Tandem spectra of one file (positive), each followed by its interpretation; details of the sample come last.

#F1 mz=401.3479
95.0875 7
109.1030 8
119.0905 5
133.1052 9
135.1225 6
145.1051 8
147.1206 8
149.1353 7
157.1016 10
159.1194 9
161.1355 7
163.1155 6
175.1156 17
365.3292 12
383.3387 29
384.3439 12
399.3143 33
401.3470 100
Precursor loses H2O to 383.3387, 2 H2O to 365.3292. Low-mass fragments fit 109.1030 C8H13+, 95.0875 C7H11+. RT 534 s.

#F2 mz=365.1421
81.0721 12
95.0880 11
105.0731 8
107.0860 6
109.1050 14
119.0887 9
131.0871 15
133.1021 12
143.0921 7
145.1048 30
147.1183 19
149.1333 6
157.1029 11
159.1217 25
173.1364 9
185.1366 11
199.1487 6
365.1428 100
Low-mass fragments fit 149.1333 C11H17+. Formula candidates: C19H25O5S+ (score 0.11, explains 76%). RT 523 s.

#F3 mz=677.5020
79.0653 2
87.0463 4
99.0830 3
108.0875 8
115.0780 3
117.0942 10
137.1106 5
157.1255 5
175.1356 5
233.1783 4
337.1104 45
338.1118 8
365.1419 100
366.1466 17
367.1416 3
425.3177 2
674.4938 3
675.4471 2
Ion formula probably C37H70N2NaO7+. This scan alone may not settle the call. RT 541 s.

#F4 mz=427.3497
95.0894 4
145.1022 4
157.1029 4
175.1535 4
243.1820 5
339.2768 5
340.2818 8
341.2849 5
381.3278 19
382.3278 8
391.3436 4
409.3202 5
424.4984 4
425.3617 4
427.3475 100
Precursor loses CH3NO to 382.3278. Formula candidates: C24H47N2O4+ (score 0.14, explains 69%). RT 481 s.

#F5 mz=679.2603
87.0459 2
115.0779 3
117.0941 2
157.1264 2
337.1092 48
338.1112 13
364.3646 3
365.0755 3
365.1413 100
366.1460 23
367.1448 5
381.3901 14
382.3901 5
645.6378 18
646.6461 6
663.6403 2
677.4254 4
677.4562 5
Formula candidates: C33H43O15+ (score 0.33, explains 53%). RT 548 s.

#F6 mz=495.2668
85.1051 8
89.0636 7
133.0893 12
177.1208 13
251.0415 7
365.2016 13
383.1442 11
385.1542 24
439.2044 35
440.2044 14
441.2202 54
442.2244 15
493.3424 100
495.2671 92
Composition C30H40O4P+; not identified further. This scan alone may not settle the call. RT 484 s.

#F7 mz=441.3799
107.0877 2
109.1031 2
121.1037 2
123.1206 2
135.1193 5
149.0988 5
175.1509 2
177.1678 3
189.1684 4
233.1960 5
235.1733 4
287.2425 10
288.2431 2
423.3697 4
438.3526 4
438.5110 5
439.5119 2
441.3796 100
Precursor loses H2O to 423.3697. Low-mass fragments fit 109.1031 C8H13+. RT 534 s.

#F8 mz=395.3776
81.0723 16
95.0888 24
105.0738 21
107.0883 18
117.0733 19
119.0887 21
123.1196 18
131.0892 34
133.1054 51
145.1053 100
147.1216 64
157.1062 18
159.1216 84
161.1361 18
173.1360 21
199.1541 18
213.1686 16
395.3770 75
Unknown. RT 474 s.

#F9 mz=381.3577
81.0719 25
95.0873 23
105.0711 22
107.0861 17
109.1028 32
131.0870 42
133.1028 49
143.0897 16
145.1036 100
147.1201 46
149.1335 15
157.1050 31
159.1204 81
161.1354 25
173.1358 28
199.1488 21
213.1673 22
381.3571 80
Low-mass fragments fit 149.1335 C11H17+, 109.1028 C8H13+, 95.0873 C7H11+, 81.0719 C6H9+. RT 537 s.

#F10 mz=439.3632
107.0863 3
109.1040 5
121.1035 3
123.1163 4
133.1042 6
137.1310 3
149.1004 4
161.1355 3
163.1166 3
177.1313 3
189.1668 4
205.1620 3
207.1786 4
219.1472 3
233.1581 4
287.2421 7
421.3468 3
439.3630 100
Composition C30H47O2+; not identified further. This scan alone may not settle the call. RT 546 s.

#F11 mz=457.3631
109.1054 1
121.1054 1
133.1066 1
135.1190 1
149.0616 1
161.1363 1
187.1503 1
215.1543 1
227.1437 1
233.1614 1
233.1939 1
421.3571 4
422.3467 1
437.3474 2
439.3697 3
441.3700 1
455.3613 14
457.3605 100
Ion formula probably C30H47O3+. What was isolated is the M+2 isotope of that ion. RT 489 s.

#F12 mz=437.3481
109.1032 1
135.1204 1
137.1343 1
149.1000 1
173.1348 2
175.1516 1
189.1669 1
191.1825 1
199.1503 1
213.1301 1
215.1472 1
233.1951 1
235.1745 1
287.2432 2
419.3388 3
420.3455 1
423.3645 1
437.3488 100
Precursor loses H2O to 419.3388. Low-mass fragments fit 137.1343 C10H17+, 109.1032 C8H13+. RT 533 s.

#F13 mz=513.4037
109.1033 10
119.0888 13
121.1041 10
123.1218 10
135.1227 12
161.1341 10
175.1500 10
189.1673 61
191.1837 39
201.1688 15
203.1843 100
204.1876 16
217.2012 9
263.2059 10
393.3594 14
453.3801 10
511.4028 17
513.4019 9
Precursor loses C2H4O2 to 453.3801. RT 529 s.

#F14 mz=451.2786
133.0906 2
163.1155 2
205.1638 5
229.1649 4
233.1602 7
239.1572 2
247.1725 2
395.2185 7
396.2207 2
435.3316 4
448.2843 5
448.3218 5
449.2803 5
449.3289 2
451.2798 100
Ion formula probably C27H40NaO4+. This ion alone may not settle the call. RT 469 s.

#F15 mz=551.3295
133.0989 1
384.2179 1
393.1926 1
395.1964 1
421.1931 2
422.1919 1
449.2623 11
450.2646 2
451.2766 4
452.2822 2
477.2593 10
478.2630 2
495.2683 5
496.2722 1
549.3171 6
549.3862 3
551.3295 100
Ion formula probably C33H44FN2O4+. This scan alone may not settle the call. RT 505 s.
Peak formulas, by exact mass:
- 133.0989 C5H13N2O2+
- 384.2179 C23H30NO4+
- 395.1964 C23H27N2O4+
- 421.1931 C25H26FN2O3+
- 452.2822 C28H38NO4+ (loss of C5H6FN)
- 477.2593 C29H34FN2O3+ (loss of C4H10O)
- 495.2683 C29H36FN2O4+ (loss of C4H8)
- 551.3295 C33H44FN2O4+ (precursor)
Chance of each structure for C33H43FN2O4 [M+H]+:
- Cc1nc2c(cc(C3CCC(C)(C)CC3)n2C)c(-c2cc(F)c3c(c2C)CCCO3)c1C(OC(C)(C)C)C(=O)O 27%
- other 73%

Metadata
Sample origin: Homo sapiens
Acquired on: maXis
Preparation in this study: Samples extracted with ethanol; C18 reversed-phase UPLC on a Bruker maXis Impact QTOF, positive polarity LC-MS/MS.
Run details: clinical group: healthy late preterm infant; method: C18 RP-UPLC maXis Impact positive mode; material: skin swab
